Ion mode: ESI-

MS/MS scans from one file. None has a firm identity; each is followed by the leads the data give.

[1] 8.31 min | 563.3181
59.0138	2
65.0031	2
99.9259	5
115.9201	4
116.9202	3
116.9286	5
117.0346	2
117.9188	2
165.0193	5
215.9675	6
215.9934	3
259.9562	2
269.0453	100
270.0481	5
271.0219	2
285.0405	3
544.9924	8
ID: Likely the lipid LPC 18:3 (C26H48NO7P, [M+HCOO]-). The selected precursor is its M+1 isotope peak.

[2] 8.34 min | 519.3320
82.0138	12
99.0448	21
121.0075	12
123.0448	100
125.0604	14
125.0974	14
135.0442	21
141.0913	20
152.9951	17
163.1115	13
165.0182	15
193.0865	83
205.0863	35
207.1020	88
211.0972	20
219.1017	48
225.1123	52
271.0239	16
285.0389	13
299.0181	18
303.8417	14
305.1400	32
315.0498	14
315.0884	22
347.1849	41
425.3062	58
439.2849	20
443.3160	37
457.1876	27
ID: Best ion formula, uncertain: C30H47O7-.
Assigned peaks: 99.0448 C5H7O2- | 123.0448 C7H7O2- | 125.0604 C7H9O2- | 125.0974 C8H13O- | 135.0442 C8H7O2- | 141.0913 C8H13O2- | 165.0182 C8H5O4- | 193.0865 C11H13O3- | 205.0863 C12H13O3- | 207.1020 C12H15O3- | 211.0972 C11H15O4- | 219.1017 C13H15O3- | 225.1123 C12H17O4- | 347.1849 C20H27O5- | 425.3062 C28H41O3- loss of C2H6O4 | 439.2849 C28H39O4- loss of C2H8O3 | 443.3160 C28H43O4- loss of C2H4O3

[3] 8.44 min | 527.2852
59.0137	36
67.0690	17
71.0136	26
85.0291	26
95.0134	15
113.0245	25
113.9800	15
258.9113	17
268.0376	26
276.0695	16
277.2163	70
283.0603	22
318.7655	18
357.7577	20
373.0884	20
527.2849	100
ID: Formula candidates: C27H43O10-, score 0.83. Under C27H43O10-: fragments: 283.0603 C16H11O5-, 277.2163 C18H29O2-, 113.0245 C5H5O3-, 95.0134 C5H3O2-, 85.0291 C4H5O2-, 71.0136 C3H3O2-, 59.0137 C2H3O2-. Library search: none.

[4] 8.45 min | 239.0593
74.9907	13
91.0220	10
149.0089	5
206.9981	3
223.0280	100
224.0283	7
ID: Formula candidates: C8H15O6S-, score 0.73. If right, neutral C8H16O6S, [M-H]-. Under C8H15O6S-: peaks explained: 223.0280 C7H11O6S-, 149.0089 C4H5O6-, 91.0220 C3H7OS-, 74.9907 C2H3OS-. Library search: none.

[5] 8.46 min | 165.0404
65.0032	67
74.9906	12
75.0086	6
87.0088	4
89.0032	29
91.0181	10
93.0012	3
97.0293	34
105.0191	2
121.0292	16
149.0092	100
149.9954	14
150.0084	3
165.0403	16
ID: Low-mass fragments fit 97.0293 C5H5O2-, 75.0086 C2H3O3-. No formula scored well. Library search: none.

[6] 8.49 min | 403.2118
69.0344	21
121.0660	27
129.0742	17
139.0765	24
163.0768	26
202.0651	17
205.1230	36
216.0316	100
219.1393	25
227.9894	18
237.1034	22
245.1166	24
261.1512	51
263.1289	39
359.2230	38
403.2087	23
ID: C23H31O6-; most likely C23H32O6 as [M-H]-. No structure assigned.

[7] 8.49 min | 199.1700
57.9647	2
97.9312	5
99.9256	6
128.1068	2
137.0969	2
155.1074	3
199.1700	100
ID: Best ion formula, uncertain: C12H23O2-.

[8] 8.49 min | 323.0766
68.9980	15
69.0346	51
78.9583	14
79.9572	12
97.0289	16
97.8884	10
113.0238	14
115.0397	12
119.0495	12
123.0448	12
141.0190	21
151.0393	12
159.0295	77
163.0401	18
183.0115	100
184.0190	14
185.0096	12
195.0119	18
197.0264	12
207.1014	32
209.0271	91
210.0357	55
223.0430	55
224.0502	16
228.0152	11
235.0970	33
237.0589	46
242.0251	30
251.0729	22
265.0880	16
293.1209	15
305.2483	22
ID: Best ion formula, uncertain: C15H15O8-. Some main peaks are unassigned, so the spectrum may be mixed.

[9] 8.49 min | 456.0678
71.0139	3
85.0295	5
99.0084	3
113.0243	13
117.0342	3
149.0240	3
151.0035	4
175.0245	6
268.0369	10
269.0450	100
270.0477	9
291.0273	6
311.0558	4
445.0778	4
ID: Low-mass fragments fit 113.0243 C5H5O3-. Formula candidates: C21H18N3O5S2-, score 0.15. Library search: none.

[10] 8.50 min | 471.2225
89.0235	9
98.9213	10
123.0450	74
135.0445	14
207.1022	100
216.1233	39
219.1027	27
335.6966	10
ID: Best ion formula, uncertain: C23H35O10-.
Assigned peaks: 89.0235 C3H5O3- | 123.0450 C7H7O2- | 135.0445 C8H7O2- | 207.1022 C12H15O3- | 219.1027 C13H15O3-

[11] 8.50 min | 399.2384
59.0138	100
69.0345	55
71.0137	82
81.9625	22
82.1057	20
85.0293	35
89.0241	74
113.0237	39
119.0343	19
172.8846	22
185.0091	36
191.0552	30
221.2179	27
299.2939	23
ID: Best ion formula, uncertain: C21H35O7-.
Assigned peaks: 59.0138 C2H3O2- | 69.0345 C4H5O- | 71.0137 C3H3O2- | 85.0293 C4H5O2- | 89.0241 C3H5O3- | 113.0237 C5H5O3- | 119.0343 C4H7O4- | 185.0091 C7H5O6- | 191.0552 C7H11O6-

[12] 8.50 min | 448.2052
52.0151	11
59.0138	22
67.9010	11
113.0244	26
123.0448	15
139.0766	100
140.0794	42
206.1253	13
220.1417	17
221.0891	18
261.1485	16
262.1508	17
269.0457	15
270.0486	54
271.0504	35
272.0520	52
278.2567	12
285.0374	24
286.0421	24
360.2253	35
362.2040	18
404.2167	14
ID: Composition C24H31O8-; not identified further. The selected precursor is its M+1 isotope peak.

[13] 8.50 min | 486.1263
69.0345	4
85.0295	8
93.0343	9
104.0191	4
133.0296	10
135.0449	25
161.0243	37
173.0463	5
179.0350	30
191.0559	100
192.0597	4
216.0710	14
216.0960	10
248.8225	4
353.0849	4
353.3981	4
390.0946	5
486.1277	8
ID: Low-mass fragments fit 173.0463 C8H5N4O-, 93.0343 C6H5O-, 85.0295 C4H5O2-. No formula scored well. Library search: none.

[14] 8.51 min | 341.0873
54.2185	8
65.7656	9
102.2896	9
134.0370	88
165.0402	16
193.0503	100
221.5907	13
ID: C15H17O9-; most likely C15H18O9 as [M-H]-. No structure assigned. Class: Cinnamic acids and derivatives.
Assigned peaks: 134.0370 C8H6O2-• | 165.0402 C5H9O6- | 193.0503 C10H9O4-

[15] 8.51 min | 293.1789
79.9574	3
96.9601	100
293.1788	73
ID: C14H29O4S-; most likely C14H30O4S as [M-H]-. No structure assigned. Class: Organic sulfuric acids and derivatives.
Assigned peaks: 96.9601 HO4S- | 293.1788 C14H29O4S- (precursor)
Possible structures for C14H30O4S [M-H]- (probability): 0.30 Myristyl sulfate, CCCCCCCCCCCCCCOS(=O)(=O)O | 0.14 sodium-tetradecyl-sulfate, CCCCC(CC)CCC(CC(C)C)OS(=O)(=O)O | 0.56 not listed

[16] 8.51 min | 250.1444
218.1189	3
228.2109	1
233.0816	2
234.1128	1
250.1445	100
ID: C14H20NO3-; most likely C14H21NO3 as [M-H]-. No structure assigned.
Assigned peaks: 218.1189 C13H16NO2- loss of CH4O | 234.1128 C13H16NO3- loss of CH4 | 250.1445 C14H20NO3- (precursor)
